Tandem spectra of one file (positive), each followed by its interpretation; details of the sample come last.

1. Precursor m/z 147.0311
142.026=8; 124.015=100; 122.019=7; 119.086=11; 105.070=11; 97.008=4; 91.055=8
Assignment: No confident formula. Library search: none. Observed at 241 s.

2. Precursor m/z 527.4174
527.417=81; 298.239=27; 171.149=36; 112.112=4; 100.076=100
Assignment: Ranked ion formulas (unconfirmed): C28H55N4O5+ (65% of fragment height); C26H60N2O6P+ (51% of fragment height). The first would be C28H54N4O5 as [M+H]+. Assuming C28H55N4O5+: assigned ions: 298.239 C17H32NO3+, 171.149 C9H19N2O+, 112.112 C7H14N+, 100.076 C5H10NO+. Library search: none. Observed at 243 s.

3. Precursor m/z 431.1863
413.178=9; 337.145=7 "C21H21O4+ loss of C6H6O"; 319.134=9 "C21H19O3+"; 301.122=6; 281.118=5 "C18H17O3+"; 275.107=10 "C19H15O2+"; 265.123=7 "C18H17O2+"; 253.086=5 "C16H13O3+"; 239.107=14 "C16H15O2+"; 171.081=15 "C12H11O+"; 145.064=21 "C10H9O+"; 133.065=100 "C9H9O+"; 121.065=5 "C8H9O+"; 118.086=21; 107.049=22 "C7H7O+"
Assignment: Ion formula C27H27O5+; adduct and structure open. This scan alone may not settle the call. Estimated probability 0.91. Observed at 247 s.

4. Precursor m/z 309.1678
309.167=100 "precursor"; 291.196=14; 244.012=8; 144.080=7; 135.081=8 "C9H11O+"; 123.117=8 "C9H15+"; 121.101=9 "C9H13+"; 109.065=7 "C7H9O+"; 107.086=15 "C8H11+"; 95.086=10 "C7H11+"; 91.054=9 "C7H7+"; 83.086=8 "C6H11+"; 81.070=17 "C6H9+"; 79.055=9 "C6H7+"
Assignment: Best ion formula, uncertain: C15H26NaO5+. This scan alone may not settle the call. Estimated probability 0.73. Observed at 252 s.

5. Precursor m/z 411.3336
411.334=100 "precursor"; 349.250=3; 348.265=5 "C20H34N3O2+ loss of C2H9NO"; 335.112=2; 324.254=17 "C19H34NO3+ loss of C3H9N3"; 323.271=2 "C19H35N2O2+ loss of C3H8N2O"; 305.257=3; 237.972=2; 235.171=2; 217.158=3 "C15H21O+"; 199.149=2 "C15H19+"; 189.165=4 "C14H21+"; 159.878=2; 143.118=3 "C7H15N2O+"; 115.087=3 "C5H11N2O+"; 114.103=10 "C5H12N3+"; 90.092=2 "C4H12NO+"; 72.081=10 "C4H10N+"; 67.067=2
Assignment: C22H43N4O3+; most likely C22H42N4O3 as [M+H]+. No structure assigned. Estimated probability 0.72. Observed at 253 s.

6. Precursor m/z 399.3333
399.333=100 "precursor"; 336.264=9 "C19H34N3O2+ loss of C2H9NO"; 312.253=21 "C18H34NO3+ loss of C3H9N3"; 293.258=4 "C18H33N2O+"; 270.312=2; 143.118=6 "C7H15N2O+"; 115.087=5 "C5H11N2O+"; 114.103=6 "C5H12N3+"; 98.060=4 "C5H8NO+"; 97.076=4 "C5H9N2+"; 72.081=10 "C4H10N+"; 68.032=2
Assignment: C21H43N4O3+; most likely C21H42N4O3 as [M+H]+. No structure assigned. Estimated probability 0.87. Observed at 253 s.

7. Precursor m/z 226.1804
226.180=100 "precursor"; 208.169=8 "C13H22NO+ loss of H2O"; 181.159=15 "C12H21O+ loss of CH3NO"; 180.175=93 "C12H22N+ loss of CH2O2"; 173.133=9 "C13H17+ loss of 2 H2O + NH3"; 163.148=41 "C12H19+ loss of CH5NO2"; 131.086=9 "C10H11+ loss of C3H13NO2"; 124.113=9 "C8H14N+"; 121.101=21 "C9H13+"; 110.097=10 "C7H12N+"; 107.086=23 "C8H11+"; 100.075=8 "C5H10NO+"; 97.101=22 "C7H13+"; 95.086=31 "C7H11+"; 93.070=12 "C7H9+"; 90.977=58; 83.086=29 "C6H11+"; 81.070=30 "C6H9+"; 79.055=10 "C6H7+"; 69.070=19 "C5H9+"; 67.055=7 "C5H7+"; 55.055=12 "C4H7+"
Assignment: Best ion formula, uncertain: C13H24NO2+. Estimated probability 0.88. Observed at 260 s.

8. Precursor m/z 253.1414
253.142=100 "precursor"; 225.091=6; 212.083=36; 211.075=8; 195.081=6; 159.081=15; 133.065=13 "C9H9O+"; 121.065=12 "C8H9O+"; 107.049=62 "C7H7O+"; 69.034=7 "C4H5O+"; 60.958=4
Assignment: Best ion formula, uncertain: C12H22NaO4+. This scan alone may not settle the call. Estimated probability 0.82. Observed at 262 s.
Possible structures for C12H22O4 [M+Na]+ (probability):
Diisopropyl adipate, CC(C)OC(=O)CCCCC(=O)OC(C)C, p=20%
other, p=80%

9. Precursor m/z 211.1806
211.181=72 "precursor"; 189.044=4; 151.112=5 "C10H15O+ loss of C2H8N2"; 129.102=9 "C6H13N2O+ from *NC(=O)N1CCCCC1"; 112.076=42 "C6H10NO+ from *C(=O)N1CCCCC1"; 109.101=6 "C8H13+"; 86.097=100 "C5H12N+ from *N1CCCCC1"; 83.086=6 "C6H11+ from *C1CCCCC1"; 69.070=6 "C5H9+"
Assignment: Likely N-cyclohexylpiperidine-1-carboxamide, O=C(NC1CCCCC1)N1CCCCC1 (C12H22N2O, [M+H]+). Estimated probability 0.71. Observed at 264 s.
Possible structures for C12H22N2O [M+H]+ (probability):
N-cyclohexylpiperidine-1-carboxamide, O=C(NC1CCCCC1)N1CCCCC1, p=71%
other, p=29%

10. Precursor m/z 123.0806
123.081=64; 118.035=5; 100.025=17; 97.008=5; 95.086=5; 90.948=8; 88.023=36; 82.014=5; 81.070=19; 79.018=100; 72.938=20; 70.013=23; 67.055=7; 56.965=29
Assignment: C8H11O+; most likely C8H10O as [M+H]+. No structure assigned. Observed at 265 s.

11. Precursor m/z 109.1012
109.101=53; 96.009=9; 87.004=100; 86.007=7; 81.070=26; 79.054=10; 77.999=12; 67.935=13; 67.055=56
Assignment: Ion formula C8H13+; adduct and structure open. Observed at 265 s.

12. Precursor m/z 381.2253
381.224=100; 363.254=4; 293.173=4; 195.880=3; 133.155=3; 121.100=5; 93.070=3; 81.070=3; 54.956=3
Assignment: Best ion formula, uncertain: C19H34NaO6+. This scan alone may not settle the call. Observed at 265 s.

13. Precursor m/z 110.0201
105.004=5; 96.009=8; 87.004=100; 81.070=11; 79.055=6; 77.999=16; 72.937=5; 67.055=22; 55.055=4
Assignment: No confident formula. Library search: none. Observed at 266 s.

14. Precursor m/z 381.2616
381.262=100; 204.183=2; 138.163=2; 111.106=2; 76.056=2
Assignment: Best ion formula, uncertain: C20H38NaO5+. This scan alone may not settle the call. Observed at 266 s.

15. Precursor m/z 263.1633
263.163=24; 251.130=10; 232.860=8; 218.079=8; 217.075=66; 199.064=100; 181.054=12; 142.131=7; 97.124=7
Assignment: Best ion formula, uncertain: C16H23O3+. This scan alone may not settle the call. Much of the strong signal is not assigned to this ion. Observed at 269 s.

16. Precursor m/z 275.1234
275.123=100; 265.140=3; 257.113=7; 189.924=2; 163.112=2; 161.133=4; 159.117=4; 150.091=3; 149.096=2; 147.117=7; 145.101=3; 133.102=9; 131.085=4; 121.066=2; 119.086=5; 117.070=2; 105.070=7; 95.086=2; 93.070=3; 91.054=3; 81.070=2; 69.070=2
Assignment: Precursor loses H2O to 257.113. Ranked ion formulas (unconfirmed): C11H19N2O6+ (68% of fragment height). The first would be C11H18N2O6 as [M+H]+. Assuming C11H19N2O6+: fragment formulas: 257.113 C11H17N2O5+, 150.091 C9H12NO+, 149.096 C10H13O+, 133.102 C10H13+, 131.085 C10H11+, 121.066 C8H9O+, 119.086 C9H11+, 117.070 C9H9+, 105.070 C8H9+, 95.086 C7H11+, 93.070 C7H9+, 91.054 C7H7+, 81.070 C6H9+, 69.070 C5H9+. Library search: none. Observed at 269 s.

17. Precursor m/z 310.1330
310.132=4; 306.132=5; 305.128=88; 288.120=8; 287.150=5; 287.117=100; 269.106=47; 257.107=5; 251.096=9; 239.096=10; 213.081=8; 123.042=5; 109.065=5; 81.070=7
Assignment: By mass alone: 109.065 C7H9O+, 81.070 C6H9+. No confident formula. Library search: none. Observed at 269 s.

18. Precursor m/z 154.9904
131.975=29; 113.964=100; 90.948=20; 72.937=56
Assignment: Reads as inorganic or metal-containing ion. Estimated probability 0.80. Observed at 269 s.

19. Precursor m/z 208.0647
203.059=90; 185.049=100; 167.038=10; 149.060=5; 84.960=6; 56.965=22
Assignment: Likely calcium adduct ion: CaC9H14NO2+. Estimated probability 0.76. Observed at 270 s.

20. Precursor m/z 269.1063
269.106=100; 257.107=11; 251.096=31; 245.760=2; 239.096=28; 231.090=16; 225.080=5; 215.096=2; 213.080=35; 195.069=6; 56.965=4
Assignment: Reads as metal adduct ion. Estimated probability 0.94. Observed at 270 s.

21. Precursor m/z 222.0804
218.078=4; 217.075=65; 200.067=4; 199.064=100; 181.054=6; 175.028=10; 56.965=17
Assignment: Likely calcium adduct ion: CaC10H16NO2+. Estimated probability 0.53. Observed at 270 s.

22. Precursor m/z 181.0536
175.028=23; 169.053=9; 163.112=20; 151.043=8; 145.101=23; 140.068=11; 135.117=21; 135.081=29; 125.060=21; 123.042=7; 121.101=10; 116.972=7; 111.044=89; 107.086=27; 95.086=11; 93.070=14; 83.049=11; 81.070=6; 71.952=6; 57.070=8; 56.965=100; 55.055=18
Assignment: By mass alone: 107.086 C8H11+, 93.070 C7H9+, 57.070 C4H9+. No confident formula. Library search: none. Observed at 271 s.

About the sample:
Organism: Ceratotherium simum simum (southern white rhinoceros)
MS platform: Q Exactive
Study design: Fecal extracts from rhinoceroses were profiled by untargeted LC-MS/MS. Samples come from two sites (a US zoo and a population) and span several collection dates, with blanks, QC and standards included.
Sample metadata: setting: zoo; method: C18 reverse phase, positive ESI, Q Exactive; material: feces; sex: female; extract: methanol-water (1:1); health: healthy; latitude and longitude as deposited: 32.88 N, 117.23 W
Project: SD Zoo - Rhino fecal samples 2019
Keywords: Rhino, fecal
